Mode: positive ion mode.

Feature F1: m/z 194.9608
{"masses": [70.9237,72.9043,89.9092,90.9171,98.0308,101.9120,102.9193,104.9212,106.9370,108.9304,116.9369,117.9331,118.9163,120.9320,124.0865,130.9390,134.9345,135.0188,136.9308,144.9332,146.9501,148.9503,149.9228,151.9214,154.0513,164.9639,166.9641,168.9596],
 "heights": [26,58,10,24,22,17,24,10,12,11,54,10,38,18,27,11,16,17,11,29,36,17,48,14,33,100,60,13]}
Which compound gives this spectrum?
Likely inorganic or metal-containing ion. tR 567 s.

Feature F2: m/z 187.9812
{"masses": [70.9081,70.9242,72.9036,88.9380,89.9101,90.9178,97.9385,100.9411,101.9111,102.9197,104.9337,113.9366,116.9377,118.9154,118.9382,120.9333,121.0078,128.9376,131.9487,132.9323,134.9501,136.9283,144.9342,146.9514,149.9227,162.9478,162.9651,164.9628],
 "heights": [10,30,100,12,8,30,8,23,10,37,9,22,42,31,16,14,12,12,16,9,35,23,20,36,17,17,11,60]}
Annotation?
Likely inorganic or metal-containing ion. tR 568 s.

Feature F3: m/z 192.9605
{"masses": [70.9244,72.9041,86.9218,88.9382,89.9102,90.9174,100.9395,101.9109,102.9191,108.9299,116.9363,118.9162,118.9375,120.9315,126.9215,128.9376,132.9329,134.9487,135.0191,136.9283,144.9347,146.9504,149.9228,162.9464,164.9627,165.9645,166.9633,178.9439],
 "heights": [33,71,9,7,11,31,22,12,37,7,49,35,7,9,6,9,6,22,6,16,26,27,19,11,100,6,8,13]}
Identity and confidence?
Likely inorganic or metal-containing ion. tR 569 s.

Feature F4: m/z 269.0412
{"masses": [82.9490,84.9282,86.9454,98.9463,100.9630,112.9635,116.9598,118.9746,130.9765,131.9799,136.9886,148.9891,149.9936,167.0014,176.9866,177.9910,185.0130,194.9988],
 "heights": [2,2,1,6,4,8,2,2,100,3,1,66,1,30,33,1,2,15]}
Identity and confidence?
Likely inorganic or metal-containing ion. tR 573 s.

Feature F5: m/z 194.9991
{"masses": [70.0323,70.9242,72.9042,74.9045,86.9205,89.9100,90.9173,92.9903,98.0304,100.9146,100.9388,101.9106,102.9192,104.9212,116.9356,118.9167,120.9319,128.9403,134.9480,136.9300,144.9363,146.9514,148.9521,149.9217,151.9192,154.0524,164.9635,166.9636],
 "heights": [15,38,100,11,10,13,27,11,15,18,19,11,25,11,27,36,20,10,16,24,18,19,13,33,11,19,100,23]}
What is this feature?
Likely inorganic or metal-containing ion. tR 573 s.

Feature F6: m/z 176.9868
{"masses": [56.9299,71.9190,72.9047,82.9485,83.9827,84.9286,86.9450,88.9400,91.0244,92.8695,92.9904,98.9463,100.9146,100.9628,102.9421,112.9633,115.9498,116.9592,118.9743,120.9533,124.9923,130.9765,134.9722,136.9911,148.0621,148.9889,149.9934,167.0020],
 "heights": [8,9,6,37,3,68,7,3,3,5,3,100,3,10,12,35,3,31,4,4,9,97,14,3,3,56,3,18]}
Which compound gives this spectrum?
Likely inorganic or metal-containing ion. tR 574 s.

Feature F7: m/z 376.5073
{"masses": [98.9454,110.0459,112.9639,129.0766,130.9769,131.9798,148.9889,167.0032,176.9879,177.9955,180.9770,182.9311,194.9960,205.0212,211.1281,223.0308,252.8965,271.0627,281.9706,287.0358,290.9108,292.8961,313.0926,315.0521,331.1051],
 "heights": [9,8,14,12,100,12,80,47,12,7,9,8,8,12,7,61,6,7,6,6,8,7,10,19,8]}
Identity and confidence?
Likely inorganic or metal-containing ion. This scan alone may not settle the call. tR 575 s.

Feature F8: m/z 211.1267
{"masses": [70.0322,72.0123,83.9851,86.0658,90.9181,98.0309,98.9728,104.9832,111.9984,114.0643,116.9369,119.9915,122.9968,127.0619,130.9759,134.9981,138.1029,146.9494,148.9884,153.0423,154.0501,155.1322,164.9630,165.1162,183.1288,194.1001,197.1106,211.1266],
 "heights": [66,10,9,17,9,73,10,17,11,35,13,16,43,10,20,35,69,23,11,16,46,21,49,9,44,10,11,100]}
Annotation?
Losses from the precursor: NH3 to 194.1001. Formula: undetermined. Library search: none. tR 583 s.

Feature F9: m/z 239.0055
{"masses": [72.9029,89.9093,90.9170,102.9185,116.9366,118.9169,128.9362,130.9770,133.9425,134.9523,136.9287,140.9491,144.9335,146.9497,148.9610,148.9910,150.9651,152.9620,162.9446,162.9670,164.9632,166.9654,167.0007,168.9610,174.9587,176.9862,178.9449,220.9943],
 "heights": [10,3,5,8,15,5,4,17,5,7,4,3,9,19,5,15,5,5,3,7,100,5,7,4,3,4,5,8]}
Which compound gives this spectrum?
Likely inorganic or metal-containing ion. tR 583 s.

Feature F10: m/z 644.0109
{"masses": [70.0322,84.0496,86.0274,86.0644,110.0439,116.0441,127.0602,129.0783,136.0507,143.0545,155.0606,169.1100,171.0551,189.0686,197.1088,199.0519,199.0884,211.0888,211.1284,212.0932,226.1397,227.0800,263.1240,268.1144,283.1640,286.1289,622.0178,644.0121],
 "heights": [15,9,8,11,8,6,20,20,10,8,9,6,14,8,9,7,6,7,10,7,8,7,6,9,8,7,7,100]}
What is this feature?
Likely inorganic or metal-containing ion. This scan alone may not settle the call. tR 584 s.

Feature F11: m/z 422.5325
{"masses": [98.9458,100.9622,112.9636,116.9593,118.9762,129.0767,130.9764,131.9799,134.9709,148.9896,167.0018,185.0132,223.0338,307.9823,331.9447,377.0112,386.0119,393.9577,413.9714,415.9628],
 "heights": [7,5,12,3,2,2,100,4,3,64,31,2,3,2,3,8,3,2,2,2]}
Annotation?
Likely inorganic or metal-containing ion. tR 584 s.

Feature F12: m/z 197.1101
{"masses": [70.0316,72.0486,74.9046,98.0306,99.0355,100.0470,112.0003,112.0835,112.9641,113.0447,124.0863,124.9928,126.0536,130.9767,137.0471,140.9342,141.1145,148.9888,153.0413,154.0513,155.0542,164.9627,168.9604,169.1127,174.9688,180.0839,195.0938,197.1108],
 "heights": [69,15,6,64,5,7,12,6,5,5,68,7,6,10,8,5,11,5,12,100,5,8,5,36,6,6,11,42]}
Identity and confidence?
Likely inorganic or metal-containing ion. This scan alone may not settle the call. tR 589 s.

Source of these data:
Species named by the depositors: Skin microbe isolates
Instrument: impact HD
Preparation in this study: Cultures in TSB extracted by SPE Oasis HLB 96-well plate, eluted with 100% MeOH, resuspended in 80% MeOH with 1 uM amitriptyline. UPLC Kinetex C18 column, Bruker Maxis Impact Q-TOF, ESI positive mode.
Extract: SPE HLB, 100% MeOH elution
Medium: TSB
Setting: human skin isolate
Material: culture extract of skin isolate
Project: Human Skin Microbiome Isolates
